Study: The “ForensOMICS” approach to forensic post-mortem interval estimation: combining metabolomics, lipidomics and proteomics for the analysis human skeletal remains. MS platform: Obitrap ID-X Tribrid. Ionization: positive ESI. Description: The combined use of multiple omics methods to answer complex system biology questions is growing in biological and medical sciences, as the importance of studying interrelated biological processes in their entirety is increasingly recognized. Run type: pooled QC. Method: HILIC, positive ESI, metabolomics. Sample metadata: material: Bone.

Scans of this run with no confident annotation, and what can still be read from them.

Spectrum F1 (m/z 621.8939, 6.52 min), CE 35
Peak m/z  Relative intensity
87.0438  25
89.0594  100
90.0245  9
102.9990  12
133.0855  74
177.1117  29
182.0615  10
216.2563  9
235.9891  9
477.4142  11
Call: No confident formula. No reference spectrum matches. The spectrum may be mixed.

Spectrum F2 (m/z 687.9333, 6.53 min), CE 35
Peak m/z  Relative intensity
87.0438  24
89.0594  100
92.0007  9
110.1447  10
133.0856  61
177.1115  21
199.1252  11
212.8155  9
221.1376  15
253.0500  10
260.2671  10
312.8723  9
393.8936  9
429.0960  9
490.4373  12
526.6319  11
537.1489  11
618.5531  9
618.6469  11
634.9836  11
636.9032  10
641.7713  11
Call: No confident formula. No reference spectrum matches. The spectrum may be mixed.

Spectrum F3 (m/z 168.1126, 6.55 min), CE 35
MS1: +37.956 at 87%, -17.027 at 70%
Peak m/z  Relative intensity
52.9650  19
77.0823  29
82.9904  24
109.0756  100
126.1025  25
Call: Likely formula C8H13N3O ([M+H]+, ion C8H14N3O+).
Fragment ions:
- 126.1025 = C6H12N3+ (loss of C2H2O)
- 109.0756 = C6H9N2+ (loss of C2H5NO)

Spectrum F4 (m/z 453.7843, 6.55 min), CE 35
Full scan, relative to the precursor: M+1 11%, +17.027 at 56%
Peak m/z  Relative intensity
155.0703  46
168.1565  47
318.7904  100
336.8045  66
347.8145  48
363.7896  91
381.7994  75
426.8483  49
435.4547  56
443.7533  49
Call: Reads as inorganic or metal-containing ion.

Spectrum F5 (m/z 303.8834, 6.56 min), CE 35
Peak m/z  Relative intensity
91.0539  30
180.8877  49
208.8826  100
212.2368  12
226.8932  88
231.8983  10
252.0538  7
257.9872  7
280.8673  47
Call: Reads as inorganic or metal-containing ion.

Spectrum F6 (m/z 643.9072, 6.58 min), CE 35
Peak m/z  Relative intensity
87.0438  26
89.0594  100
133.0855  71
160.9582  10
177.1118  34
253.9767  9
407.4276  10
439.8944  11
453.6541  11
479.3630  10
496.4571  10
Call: No confident formula. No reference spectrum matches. The spectrum may be mixed.

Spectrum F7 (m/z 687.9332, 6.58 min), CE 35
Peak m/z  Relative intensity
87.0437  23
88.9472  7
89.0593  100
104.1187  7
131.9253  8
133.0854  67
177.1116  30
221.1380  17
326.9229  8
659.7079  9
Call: No confident formula. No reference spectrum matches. The spectrum may be mixed.

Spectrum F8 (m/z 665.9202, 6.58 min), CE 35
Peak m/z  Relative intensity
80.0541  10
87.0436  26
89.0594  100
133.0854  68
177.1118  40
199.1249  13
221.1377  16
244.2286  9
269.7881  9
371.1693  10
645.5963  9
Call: No confident formula. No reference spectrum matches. The spectrum may be mixed.

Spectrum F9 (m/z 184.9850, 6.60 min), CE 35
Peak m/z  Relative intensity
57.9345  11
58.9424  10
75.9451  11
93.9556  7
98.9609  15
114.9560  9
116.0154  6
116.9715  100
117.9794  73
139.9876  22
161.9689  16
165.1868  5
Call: Reads as inorganic or metal-containing ion.

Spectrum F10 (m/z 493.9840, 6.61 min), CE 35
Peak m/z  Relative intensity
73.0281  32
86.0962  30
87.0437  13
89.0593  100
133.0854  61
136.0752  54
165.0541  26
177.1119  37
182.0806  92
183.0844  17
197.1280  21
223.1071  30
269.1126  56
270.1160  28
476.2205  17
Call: No confident formula. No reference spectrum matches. The spectrum may be mixed.

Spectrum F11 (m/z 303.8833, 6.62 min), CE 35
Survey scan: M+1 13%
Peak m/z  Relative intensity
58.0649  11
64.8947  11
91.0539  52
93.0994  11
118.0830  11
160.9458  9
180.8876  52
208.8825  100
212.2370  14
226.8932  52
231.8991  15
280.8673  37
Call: Reads as inorganic or metal-containing ion.

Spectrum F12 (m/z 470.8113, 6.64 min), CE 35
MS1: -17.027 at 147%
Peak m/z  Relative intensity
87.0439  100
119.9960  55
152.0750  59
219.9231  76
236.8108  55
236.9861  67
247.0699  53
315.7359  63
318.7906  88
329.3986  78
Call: Reads as inorganic or metal-containing ion. A better scan would help confirm this.

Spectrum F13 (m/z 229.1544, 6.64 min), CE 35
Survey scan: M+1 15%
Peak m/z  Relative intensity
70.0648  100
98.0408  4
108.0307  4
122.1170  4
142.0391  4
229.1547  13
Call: Ion formula probably C11H21N2O3+.
Chance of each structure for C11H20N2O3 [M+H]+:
- Pro-ile, CCC(C)C(NC(=O)C1CCCN1)C(=O)O (28%)
- none of these (72%)
Fragment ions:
- 229.1547 = C11H21N2O3+ precursor
- 70.0648 = C4H8N+

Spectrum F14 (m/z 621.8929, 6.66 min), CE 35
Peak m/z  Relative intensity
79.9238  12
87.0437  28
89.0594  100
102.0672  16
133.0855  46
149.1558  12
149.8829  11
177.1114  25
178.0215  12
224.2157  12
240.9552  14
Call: Candidate ion formulas, none certain: C13H14BrNNaO19S+ 0.60. If right, neutral C13H14BrNO19S, [M+Na]+. Assuming C13H14BrNNaO19S+: fragment formulas: 89.0594 C4H9O2+, 87.0437 C4H7O2+. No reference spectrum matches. The spectrum may be mixed.

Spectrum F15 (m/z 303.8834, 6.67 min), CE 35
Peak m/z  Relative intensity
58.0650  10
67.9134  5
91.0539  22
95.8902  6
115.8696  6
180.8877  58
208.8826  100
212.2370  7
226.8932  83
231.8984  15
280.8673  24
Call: Reads as inorganic or metal-containing ion.

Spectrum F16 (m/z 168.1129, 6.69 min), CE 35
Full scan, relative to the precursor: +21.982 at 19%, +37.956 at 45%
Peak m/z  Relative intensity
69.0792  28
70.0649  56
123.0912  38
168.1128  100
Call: Likely formula C8H13N3O ([M+H]+, ion C8H14N3O+).
Chance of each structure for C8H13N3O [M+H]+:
- 5-methyl-4-pyrrolidin-2-yl-1,2-dihydropyrazol-3-one, Cc1[nH][nH]c(=O)c1C1CCCN1 (14%)
- N-[(E)-3-(1-aminoprop-2-enylideneamino)but-2-enyl]formamide, C=CC(N)=NC(C)=CCNC=O (3%)
- none of these (83%)
Fragment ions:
- 168.1128 = C8H14N3O+ precursor
- 123.0912 = C7H11N2+ (loss of CH3NO)
- 70.0649 = C4H8N+ (loss of C4H6N2O)

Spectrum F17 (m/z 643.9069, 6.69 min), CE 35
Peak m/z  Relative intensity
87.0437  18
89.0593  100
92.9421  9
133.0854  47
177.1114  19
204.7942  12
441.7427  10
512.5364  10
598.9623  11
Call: No confident formula. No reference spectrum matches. The spectrum may be mixed.

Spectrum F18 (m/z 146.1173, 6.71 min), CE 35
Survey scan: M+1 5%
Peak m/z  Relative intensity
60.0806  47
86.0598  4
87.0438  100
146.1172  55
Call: Tentatively Deoxycarnitine, C[N+](C)(C)CCCC(=O)O (C7H16NO2, [M]+).
Chance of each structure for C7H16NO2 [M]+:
- Deoxycarnitine, C[N+](C)(C)CCCC(=O)O (61%)
- Acetylcholine, CC(=O)OCC[N+](C)(C)C (10%)
- none of these (29%)
Fragment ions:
- 146.1172 = C7H16NO2+ precursor
- 87.0438 = C4H7O2+ (loss of C3H9N)
- 86.0598 = C4H8NO+ (loss of C3H8O)
- 60.0806 = C3H10N+ (loss of C4H6O2)

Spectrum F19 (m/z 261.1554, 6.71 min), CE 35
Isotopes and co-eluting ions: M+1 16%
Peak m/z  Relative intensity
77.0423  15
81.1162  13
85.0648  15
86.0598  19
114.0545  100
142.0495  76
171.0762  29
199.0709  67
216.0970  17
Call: Ion formula probably C10H21N4O4+. Likely class: Carboxylic acids and derivatives.
Fragment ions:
- 216.0970 = C8H14N3O4+ (loss of C2H7N)
- 171.0762 = C7H11N2O3+ (loss of C3H10N2O)
- 142.0495 = C6H8NO3+
- 114.0545 = C5H8NO2+
- 86.0598 = C4H8NO+
- 85.0648 = C5H9O+

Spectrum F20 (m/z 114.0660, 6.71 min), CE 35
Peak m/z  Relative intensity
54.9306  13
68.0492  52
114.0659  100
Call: Ion formula C4H8N3O+; adduct and structure open. A better scan would help confirm this.

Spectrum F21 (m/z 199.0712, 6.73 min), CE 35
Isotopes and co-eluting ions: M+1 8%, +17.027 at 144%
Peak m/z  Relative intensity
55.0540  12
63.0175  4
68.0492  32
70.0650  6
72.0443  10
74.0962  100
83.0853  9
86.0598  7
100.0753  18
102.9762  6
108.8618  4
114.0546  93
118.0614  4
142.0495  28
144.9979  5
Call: Ion formula C8H11N2O4+; adduct and structure open.
Fragment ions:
- 142.0495 = C6H8NO3+ (loss of C2H3NO)
- 114.0546 = C5H8NO2+ (loss of C3H3NO2)
- 100.0753 = C5H10NO+ (loss of C3HNO3)
- 86.0598 = C4H8NO+
- 83.0853 = C6H11+
- 72.0443 = C3H6NO+
- 70.0650 = C4H8N+
- 68.0492 = C4H6N+
- 55.0540 = C4H7+

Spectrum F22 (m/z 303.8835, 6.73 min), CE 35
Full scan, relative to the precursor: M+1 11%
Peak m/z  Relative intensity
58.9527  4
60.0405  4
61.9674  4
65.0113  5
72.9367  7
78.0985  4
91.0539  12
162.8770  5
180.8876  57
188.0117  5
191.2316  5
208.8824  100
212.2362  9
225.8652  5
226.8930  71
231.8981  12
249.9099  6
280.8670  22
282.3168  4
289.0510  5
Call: Reads as inorganic or metal-containing ion.
